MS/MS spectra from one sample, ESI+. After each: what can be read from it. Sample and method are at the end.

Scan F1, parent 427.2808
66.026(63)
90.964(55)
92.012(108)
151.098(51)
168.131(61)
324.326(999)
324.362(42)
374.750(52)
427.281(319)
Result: The ion is C25H40NaO4+. Another ion of the same compound would help confirm this. Much of the strong signal is not assigned to this ion. Elutes at 52.5 min.

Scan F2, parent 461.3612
53.003(46) C3HO+
57.071(960) C4H9+
71.086(941) C5H11+
85.102(913) C6H13+
99.117(83) C7H15+
141.163(37)
149.023(999) C8H5O3+
390.179(34)
Result: Tentatively CC(C)CCCCCCCCOC(=O)c1ccccc1C(=O)OCCCCCCCC(C)C or a related isomer (C29H48O4, [M+H]+). Class: Benzene and substituted derivatives. Elutes at 52.7 min.
Candidates for C29H48O4 [M+H]+, with the chance of each: 0.16 CC(C)CCCCCCCCOC(=O)c1ccccc1C(=O)OCCCCCCCC(C)C | 0.08 1-O-decyl 2-O-undecyl benzene-1,2-dicarboxylate, CCCCCCCCCCCOC(=O)c1ccccc1C(=O)OCCCCCCCCCC | 0.05 CC(C)CCCCCCCCCCOC(=O)c1ccccc1C(=O)OCCCCCC(C)C | 0.04 1-O-decyl 2-O-(9-methyldecyl) benzene-1,2-dicarboxylate, CCCCCCCCCCOC(=O)c1ccccc1C(=O)OCCCCCCCCC(C)C | 0.03 2-O-(8-methylnonyl) 1-O-undecyl benzene-1,2-dicarboxylate, CCCCCCCCCCCOC(=O)c1ccccc1C(=O)OCCCCCCCC(C)C | 0.64 something else

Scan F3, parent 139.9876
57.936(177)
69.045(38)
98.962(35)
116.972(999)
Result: Likely inorganic or metal-containing ion. Elutes at 52.8 min.

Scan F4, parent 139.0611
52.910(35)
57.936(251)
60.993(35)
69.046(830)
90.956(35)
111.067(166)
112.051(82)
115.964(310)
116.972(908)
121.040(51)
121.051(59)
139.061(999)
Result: Precursor loses CO to 111.067. Low-mass fragments fit 121.051 C5H5N4+, 112.051 C4H6N3O+, 111.067 C4H7N4+. No formula scored well. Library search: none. Elutes at 52.8 min.

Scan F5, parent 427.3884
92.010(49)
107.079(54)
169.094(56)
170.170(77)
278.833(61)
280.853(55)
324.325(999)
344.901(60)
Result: Ion formula probably C25H51N2O3+. Elutes at 52.8 min.

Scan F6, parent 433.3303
57.071(678) C4H9+
71.086(999) C5H11+
85.102(753) C6H13+
99.117(34)
127.148(45) C9H19+
141.164(44) C10H21+
149.023(965) C8H5O3+
Result: Ion C27H45O4+, likely [M+H]+ of C27H44O4; structure open. Class: Benzene and substituted derivatives. Elutes at 52.9 min.
Candidates for C27H44O4 [M+H]+, with the chance of each: 0.14 CC(C)CCCCCCCOC(=O)c1ccccc1C(=O)OCCCCCCC(C)C | 0.09 2-O-decyl 1-O-nonyl benzene-1,2-dicarboxylate, CCCCCCCCCCOC(=O)c1ccccc1C(=O)OCCCCCCCCC | 0.77 something else

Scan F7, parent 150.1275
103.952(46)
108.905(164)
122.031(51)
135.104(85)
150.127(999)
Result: Ion formula probably C10H16N+. Elutes at 53.0 min.

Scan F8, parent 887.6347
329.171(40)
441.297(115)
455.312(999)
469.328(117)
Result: Ion formula probably C54H88NaO8+. Elutes at 53.1 min.

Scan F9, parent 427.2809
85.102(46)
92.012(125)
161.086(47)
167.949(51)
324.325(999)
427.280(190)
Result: The ion is C25H40NaO4+. Another ion of the same compound would help confirm this. Much of the strong signal is not assigned to this ion. Elutes at 53.1 min.

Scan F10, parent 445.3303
55.055(93) C4H7+
57.071(379) C4H9+
69.071(110) C5H9+
71.086(324) C5H11+
81.071(57) C6H9+
83.086(511) C6H11+
85.102(229) C6H13+
97.102(85) C7H13+
139.148(93) C10H19+
141.164(45) C10H21+
149.023(999) C8H5O3+
167.034(55) C8H7O4+
170.170(42)
196.974(37)
214.985(37)
219.990(37)
Result: Ion C28H45O4+, likely [M+H]+ of C28H44O4; structure open. Elutes at 53.2 min.

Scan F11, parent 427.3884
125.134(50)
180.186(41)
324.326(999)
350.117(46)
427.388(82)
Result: Ion C25H51N2O3+, likely [M+H]+ of C25H50N2O3; structure open. Elutes at 53.2 min.

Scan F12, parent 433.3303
57.071(543) C4H9+
71.086(797) C5H11+
85.102(611) C6H13+
149.023(999) C8H5O3+
167.033(40) C8H7O4+
Result: Ion C27H45O4+, likely [M+H]+ of C27H44O4; structure open. Class: Benzene and substituted derivatives. Elutes at 53.4 min.
Candidates for C27H44O4 [M+H]+, with the chance of each: 0.14 CC(C)CCCCCCCOC(=O)c1ccccc1C(=O)OCCCCCCC(C)C | 0.09 2-O-decyl 1-O-nonyl benzene-1,2-dicarboxylate, CCCCCCCCCCOC(=O)c1ccccc1C(=O)OCCCCCCCCC | 0.77 something else

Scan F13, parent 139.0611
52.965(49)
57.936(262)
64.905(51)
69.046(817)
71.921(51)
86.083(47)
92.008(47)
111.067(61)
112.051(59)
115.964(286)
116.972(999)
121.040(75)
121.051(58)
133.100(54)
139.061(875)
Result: Low-mass fragments fit 121.051 C5H5N4+, 112.051 C4H6N3O+, 111.067 C4H7N4+. No formula scored well. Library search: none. Elutes at 53.6 min.

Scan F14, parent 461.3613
57.071(988) C4H9+
71.086(918) C5H11+
85.102(840) C6H13+
99.117(89) C7H15+
149.023(999) C8H5O3+
167.034(61) C8H7O4+
461.356(30)
Result: Tentatively CC(C)CCCCCCCCOC(=O)c1ccccc1C(=O)OCCCCCCCC(C)C or a related isomer (C29H48O4, [M+H]+). Class: Benzene and substituted derivatives. Elutes at 53.6 min.
Candidates for C29H48O4 [M+H]+, with the chance of each: 0.16 CC(C)CCCCCCCCOC(=O)c1ccccc1C(=O)OCCCCCCCC(C)C | 0.08 1-O-decyl 2-O-undecyl benzene-1,2-dicarboxylate, CCCCCCCCCCCOC(=O)c1ccccc1C(=O)OCCCCCCCCCC | 0.05 CC(C)CCCCCCCCCCOC(=O)c1ccccc1C(=O)OCCCCCC(C)C | 0.04 1-O-decyl 2-O-(9-methyldecyl) benzene-1,2-dicarboxylate, CCCCCCCCCCOC(=O)c1ccccc1C(=O)OCCCCCCCCC(C)C | 0.03 2-O-(8-methylnonyl) 1-O-undecyl benzene-1,2-dicarboxylate, CCCCCCCCCCCOC(=O)c1ccccc1C(=O)OCCCCCCCC(C)C | 0.64 something else

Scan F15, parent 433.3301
57.071(485) C4H9+
71.086(748) C5H11+
85.102(515) C6H13+
149.023(999) C8H5O3+
Result: Ion C27H45O4+, likely [M+H]+ of C27H44O4; structure open. Class: Benzene and substituted derivatives. Elutes at 53.8 min.
Candidates for C27H44O4 [M+H]+, with the chance of each: 0.14 CC(C)CCCCCCCOC(=O)c1ccccc1C(=O)OCCCCCCC(C)C | 0.09 2-O-decyl 1-O-nonyl benzene-1,2-dicarboxylate, CCCCCCCCCCOC(=O)c1ccccc1C(=O)OCCCCCCCCC | 0.77 something else

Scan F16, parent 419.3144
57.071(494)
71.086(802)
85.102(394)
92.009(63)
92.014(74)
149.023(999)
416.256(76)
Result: Low-mass fragments fit 149.023 C8H5O3+, 85.102 C6H13+. Possible markers: 149.023 (phthalate). No formula scored well. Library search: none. Elutes at 54.0 min.

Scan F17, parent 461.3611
53.003(54) C3HO+
57.071(897) C4H9+
71.086(904) C5H11+
85.102(919) C6H13+
99.117(86) C7H15+
146.875(34)
149.023(999) C8H5O3+
158.887(32)
167.034(34)
212.140(32)
216.781(36)
235.993(33)
281.842(32)
282.064(37)
369.892(35)
461.360(41) C29H49O4+ (precursor)
Result: Tentatively CC(C)CCCCCCCCOC(=O)c1ccccc1C(=O)OCCCCCCCC(C)C or a related isomer (C29H48O4, [M+H]+). Class: Benzene and substituted derivatives. Elutes at 54.0 min.
Candidates for C29H48O4 [M+H]+, with the chance of each: 0.16 CC(C)CCCCCCCCOC(=O)c1ccccc1C(=O)OCCCCCCCC(C)C | 0.08 1-O-decyl 2-O-undecyl benzene-1,2-dicarboxylate, CCCCCCCCCCCOC(=O)c1ccccc1C(=O)OCCCCCCCCCC | 0.05 CC(C)CCCCCCCCCCOC(=O)c1ccccc1C(=O)OCCCCCC(C)C | 0.04 1-O-decyl 2-O-(9-methyldecyl) benzene-1,2-dicarboxylate, CCCCCCCCCCOC(=O)c1ccccc1C(=O)OCCCCCCCCC(C)C | 0.03 2-O-(8-methylnonyl) 1-O-undecyl benzene-1,2-dicarboxylate, CCCCCCCCCCCOC(=O)c1ccccc1C(=O)OCCCCCCCC(C)C | 0.64 something else

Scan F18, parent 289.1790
53.003(67) C3HO+
57.071(999) C4H9+
71.011(34)
71.086(994) C5H11+
85.102(720) C6H13+
149.023(172) C8H5O3+
170.167(53)
174.082(43)
221.180(43)
280.856(44)
Result: Ion formula probably C18H25O3+. Another ion of the same compound would help confirm this. Elutes at 54.1 min.

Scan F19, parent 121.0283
65.039(148) C5H5+
67.030(53)
87.975(62)
93.034(70) C6H5O+
94.040(91)
121.028(999) C7H5O2+ (precursor)
Result: The ion is C7H5O2+. Elutes at 54.2 min.
Candidates, with the chance of each: 0.30 Salicylic acid, O=C(O)c1ccccc1O as [M+H-H2O]+ | 0.09 cyclopenta[b]furan-4-one, O=C1C=Cc2occc21 as [M+H]+ | 0.06 8-oxabicyclo[3.2.1]octa-1(7),3,5-trien-2-one, O=c1ccc2ccc1o2 as [M+H]+ | 0.04 O=C1C=Cc2cocc21 as [M+H]+ (in silico) | 0.51 something else

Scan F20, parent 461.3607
57.071(851) C4H9+
71.086(705) C5H11+
85.102(859) C6H13+
92.010(58)
99.117(52) C7H15+
141.163(42) C10H21+
149.023(999) C8H5O3+
156.915(44)
167.034(73) C8H7O4+
170.167(47)
359.090(41)
Result: Tentatively CC(C)CCCCCCCCOC(=O)c1ccccc1C(=O)OCCCCCCCC(C)C or a related isomer (C29H48O4, [M+H]+). Class: Benzene and substituted derivatives. Elutes at 54.4 min.
Candidates for C29H48O4 [M+H]+, with the chance of each: 0.16 CC(C)CCCCCCCCOC(=O)c1ccccc1C(=O)OCCCCCCCC(C)C | 0.08 1-O-decyl 2-O-undecyl benzene-1,2-dicarboxylate, CCCCCCCCCCCOC(=O)c1ccccc1C(=O)OCCCCCCCCCC | 0.05 CC(C)CCCCCCCCCCOC(=O)c1ccccc1C(=O)OCCCCCC(C)C | 0.04 1-O-decyl 2-O-(9-methyldecyl) benzene-1,2-dicarboxylate, CCCCCCCCCCOC(=O)c1ccccc1C(=O)OCCCCCCCCC(C)C | 0.03 2-O-(8-methylnonyl) 1-O-undecyl benzene-1,2-dicarboxylate, CCCCCCCCCCCOC(=O)c1ccccc1C(=O)OCCCCCCCC(C)C | 0.64 something else

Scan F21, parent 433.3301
53.003(30)
57.071(530) C4H9+
71.086(712) C5H11+
85.102(547) C6H13+
149.023(999) C8H5O3+
Result: Ion C27H45O4+, likely [M+H]+ of C27H44O4; structure open. Class: Benzene and substituted derivatives. Elutes at 54.4 min.
Candidates for C27H44O4 [M+H]+, with the chance of each: 0.14 CC(C)CCCCCCCOC(=O)c1ccccc1C(=O)OCCCCCCC(C)C | 0.09 2-O-decyl 1-O-nonyl benzene-1,2-dicarboxylate, CCCCCCCCCCOC(=O)c1ccccc1C(=O)OCCCCCCCCC | 0.77 something else

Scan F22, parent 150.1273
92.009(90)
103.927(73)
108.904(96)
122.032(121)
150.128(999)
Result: Ion formula probably C10H16N+. Elutes at 54.5 min.

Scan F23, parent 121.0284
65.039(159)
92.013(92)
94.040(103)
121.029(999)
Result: The ion is C7H5O2+. A better scan would help confirm this. Elutes at 54.6 min.

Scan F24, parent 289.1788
53.003(51) C3HO+
57.071(999) C4H9+
71.086(735) C5H11+
85.102(626) C6H13+
99.116(39)
149.023(213) C8H5O3+
170.167(44)
239.182(31)
246.122(37)
269.300(32)
Result: Ion formula probably C18H25O3+. Another ion of the same compound would help confirm this. Elutes at 54.7 min.

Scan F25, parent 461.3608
53.003(35)
57.071(716) C4H9+
71.086(665) C5H11+
85.102(735) C6H13+
99.117(62) C7H15+
141.163(36)
149.023(999) C8H5O3+
167.034(89) C8H7O4+
Result: Tentatively CC(C)CCCCCCCCOC(=O)c1ccccc1C(=O)OCCCCCCCC(C)C or a related isomer (C29H48O4, [M+H]+). Class: Benzene and substituted derivatives. Elutes at 54.8 min.
Candidates for C29H48O4 [M+H]+, with the chance of each: 0.16 CC(C)CCCCCCCCOC(=O)c1ccccc1C(=O)OCCCCCCCC(C)C | 0.08 1-O-decyl 2-O-undecyl benzene-1,2-dicarboxylate, CCCCCCCCCCCOC(=O)c1ccccc1C(=O)OCCCCCCCCCC | 0.05 CC(C)CCCCCCCCCCOC(=O)c1ccccc1C(=O)OCCCCCC(C)C | 0.04 1-O-decyl 2-O-(9-methyldecyl) benzene-1,2-dicarboxylate, CCCCCCCCCCOC(=O)c1ccccc1C(=O)OCCCCCCCCC(C)C | 0.03 2-O-(8-methylnonyl) 1-O-undecyl benzene-1,2-dicarboxylate, CCCCCCCCCCCOC(=O)c1ccccc1C(=O)OCCCCCCCC(C)C | 0.64 something else

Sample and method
Instrument: Q Exactive
Method: iterative inclusion list acquisition
Material: sewage sludge
Dataset: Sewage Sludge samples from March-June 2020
